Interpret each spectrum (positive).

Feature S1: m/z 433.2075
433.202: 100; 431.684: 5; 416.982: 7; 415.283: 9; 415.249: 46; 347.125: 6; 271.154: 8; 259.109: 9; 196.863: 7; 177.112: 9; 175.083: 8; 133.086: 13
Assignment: Mass differences fit C6H10O5 to 271.154. By mass alone: 133.086 C6H13O3+. Often a marker: 133.086 (polyethylene glycol unit); isomers are possible. No confident formula. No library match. RT = 155 s

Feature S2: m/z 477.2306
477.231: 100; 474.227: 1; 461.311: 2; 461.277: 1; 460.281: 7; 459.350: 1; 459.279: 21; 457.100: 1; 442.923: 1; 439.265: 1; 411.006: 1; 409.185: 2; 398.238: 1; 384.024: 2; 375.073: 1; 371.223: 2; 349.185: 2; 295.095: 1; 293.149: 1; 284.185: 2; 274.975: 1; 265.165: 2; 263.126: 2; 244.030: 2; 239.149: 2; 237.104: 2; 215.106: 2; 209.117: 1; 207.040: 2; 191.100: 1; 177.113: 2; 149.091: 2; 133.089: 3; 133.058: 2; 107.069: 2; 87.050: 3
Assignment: By mass alone: 149.091 C5H13N2O3+, 107.069 C4H11O3+. No confident formula. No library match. RT = 163 s

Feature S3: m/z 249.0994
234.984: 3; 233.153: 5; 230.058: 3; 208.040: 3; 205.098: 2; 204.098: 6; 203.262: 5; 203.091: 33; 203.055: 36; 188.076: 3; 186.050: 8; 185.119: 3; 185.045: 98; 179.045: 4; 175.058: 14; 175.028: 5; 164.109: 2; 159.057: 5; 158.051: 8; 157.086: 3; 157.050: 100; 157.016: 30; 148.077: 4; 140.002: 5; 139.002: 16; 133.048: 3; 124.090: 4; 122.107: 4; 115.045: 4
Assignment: Ranked ion formulas (unconfirmed): C11H13N4O3+ (61% of fragment height). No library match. RT = 169 s

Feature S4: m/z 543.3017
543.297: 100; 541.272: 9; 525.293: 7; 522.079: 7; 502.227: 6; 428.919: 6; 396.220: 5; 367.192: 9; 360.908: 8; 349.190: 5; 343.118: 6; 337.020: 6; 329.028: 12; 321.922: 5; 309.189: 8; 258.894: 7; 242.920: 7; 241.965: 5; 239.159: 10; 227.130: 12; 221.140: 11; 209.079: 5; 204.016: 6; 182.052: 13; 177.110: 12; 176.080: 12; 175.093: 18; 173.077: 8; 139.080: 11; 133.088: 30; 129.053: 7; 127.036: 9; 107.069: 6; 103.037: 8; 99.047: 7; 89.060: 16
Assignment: By mass alone: 107.069 C4H11O3+, 89.060 C4H9O2+. Often a marker: 89.060 (polyethylene glycol unit); isomers are possible. No confident formula. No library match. RT = 176 s

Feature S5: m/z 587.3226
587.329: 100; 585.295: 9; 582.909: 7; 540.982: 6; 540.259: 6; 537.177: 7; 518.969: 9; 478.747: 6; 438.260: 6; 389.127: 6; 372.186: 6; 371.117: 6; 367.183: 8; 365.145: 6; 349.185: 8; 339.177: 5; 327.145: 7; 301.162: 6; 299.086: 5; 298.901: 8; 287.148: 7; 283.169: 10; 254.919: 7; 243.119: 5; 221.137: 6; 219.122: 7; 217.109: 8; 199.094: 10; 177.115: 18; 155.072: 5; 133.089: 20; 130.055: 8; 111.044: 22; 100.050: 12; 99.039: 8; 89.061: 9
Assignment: Ion formula probably C26H51O14+. Another ion of the same compound would help confirm this. RT = 180 s

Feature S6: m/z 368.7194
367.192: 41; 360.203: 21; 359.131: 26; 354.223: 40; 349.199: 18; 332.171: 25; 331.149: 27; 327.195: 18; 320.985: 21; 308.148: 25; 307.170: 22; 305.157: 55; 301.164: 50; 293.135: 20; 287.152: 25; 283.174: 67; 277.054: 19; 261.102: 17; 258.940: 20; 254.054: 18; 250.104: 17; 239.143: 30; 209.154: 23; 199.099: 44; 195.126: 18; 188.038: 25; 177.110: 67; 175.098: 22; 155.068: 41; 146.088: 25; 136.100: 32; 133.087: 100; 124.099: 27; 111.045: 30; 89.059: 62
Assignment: By mass alone: 111.045 C6H7O2+, 89.059 C4H9O2+. Often a marker: 89.059 (polyethylene glycol unit); isomers are possible. No confident formula. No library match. RT = 193 s

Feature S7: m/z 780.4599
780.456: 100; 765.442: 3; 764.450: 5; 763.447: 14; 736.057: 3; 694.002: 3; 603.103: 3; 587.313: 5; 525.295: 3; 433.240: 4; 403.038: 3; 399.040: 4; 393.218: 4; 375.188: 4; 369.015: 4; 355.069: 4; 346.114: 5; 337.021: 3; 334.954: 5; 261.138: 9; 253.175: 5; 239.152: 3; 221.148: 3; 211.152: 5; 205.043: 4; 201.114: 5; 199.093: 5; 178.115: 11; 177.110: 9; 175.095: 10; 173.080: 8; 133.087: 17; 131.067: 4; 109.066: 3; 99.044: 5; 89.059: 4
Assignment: By mass alone: 109.066 C7H9O+, 89.059 C4H9O2+. Often a marker: 89.059 (polyethylene glycol unit); isomers are possible. No confident formula. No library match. RT = 197 s

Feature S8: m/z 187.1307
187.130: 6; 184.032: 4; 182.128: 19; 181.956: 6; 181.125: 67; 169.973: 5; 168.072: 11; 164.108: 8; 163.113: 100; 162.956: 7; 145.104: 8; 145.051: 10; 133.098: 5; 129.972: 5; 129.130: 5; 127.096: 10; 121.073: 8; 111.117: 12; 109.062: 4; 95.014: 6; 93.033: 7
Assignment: By mass alone: 111.117 C8H15+. No confident formula. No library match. RT = 222 s

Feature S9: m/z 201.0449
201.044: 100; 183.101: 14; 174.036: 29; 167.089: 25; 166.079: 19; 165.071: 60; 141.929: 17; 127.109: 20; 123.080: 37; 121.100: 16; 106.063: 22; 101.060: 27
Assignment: No confident formula. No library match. RT = 247 s

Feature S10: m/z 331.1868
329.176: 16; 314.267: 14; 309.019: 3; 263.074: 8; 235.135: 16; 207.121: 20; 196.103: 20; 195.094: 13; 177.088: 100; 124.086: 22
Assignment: Ion formula probably C18H28NaO4+. Another ion of the same compound would help confirm this. (p = 0.76). RT = 263 s

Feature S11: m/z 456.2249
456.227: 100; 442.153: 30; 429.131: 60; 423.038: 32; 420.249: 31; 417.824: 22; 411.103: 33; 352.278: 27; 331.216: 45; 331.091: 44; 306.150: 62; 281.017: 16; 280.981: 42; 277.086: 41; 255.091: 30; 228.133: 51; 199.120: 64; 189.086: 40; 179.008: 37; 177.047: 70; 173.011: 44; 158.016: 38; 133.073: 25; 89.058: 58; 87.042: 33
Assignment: Mass differences fit HCl to 420.249. By mass alone: 89.058 C4H9O2+. Often a marker: 89.058 (polyethylene glycol unit); isomers are possible. No confident formula. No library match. RT = 269 s

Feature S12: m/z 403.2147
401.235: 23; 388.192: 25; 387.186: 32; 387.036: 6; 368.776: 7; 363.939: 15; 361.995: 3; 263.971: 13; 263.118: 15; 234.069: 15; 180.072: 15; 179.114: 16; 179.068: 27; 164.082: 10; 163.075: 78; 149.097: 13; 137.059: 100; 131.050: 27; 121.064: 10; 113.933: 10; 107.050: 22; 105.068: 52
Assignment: Ion formula probably C23H31O6+. This scan alone may not settle the call. RT = 289 s

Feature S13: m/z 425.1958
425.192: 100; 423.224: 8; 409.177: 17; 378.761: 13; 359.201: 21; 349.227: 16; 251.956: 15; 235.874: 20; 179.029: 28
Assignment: Ion formula probably C23H30NaO6+. Another ion of the same compound would help confirm this. RT = 289 s

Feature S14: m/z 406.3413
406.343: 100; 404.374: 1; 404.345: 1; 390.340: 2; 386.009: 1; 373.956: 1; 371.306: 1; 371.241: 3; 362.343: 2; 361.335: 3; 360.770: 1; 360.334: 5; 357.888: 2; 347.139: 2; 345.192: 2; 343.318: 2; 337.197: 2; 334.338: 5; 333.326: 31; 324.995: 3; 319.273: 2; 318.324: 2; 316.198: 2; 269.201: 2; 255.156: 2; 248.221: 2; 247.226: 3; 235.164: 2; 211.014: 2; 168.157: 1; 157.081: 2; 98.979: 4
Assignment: Mass differences fit CH2O2 to 360.334. Ranked ion formulas (unconfirmed): C24H44N3O2+ (34% of fragment height). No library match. RT = 331 s

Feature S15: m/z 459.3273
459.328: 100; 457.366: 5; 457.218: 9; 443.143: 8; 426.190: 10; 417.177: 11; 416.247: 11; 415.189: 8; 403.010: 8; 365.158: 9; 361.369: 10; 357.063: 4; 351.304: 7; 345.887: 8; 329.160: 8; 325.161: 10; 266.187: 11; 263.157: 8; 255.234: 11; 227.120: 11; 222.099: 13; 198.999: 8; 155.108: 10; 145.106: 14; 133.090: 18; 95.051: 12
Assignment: Ion formula probably C23H48NaO7+. Another ion of the same compound would help confirm this. RT = 375 s

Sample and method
Sample origin: Homo sapiens
MS platform: maXis
Preparation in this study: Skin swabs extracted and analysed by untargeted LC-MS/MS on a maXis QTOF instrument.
Sample metadata: clinical group: psoriasis; material: skin swab
Title: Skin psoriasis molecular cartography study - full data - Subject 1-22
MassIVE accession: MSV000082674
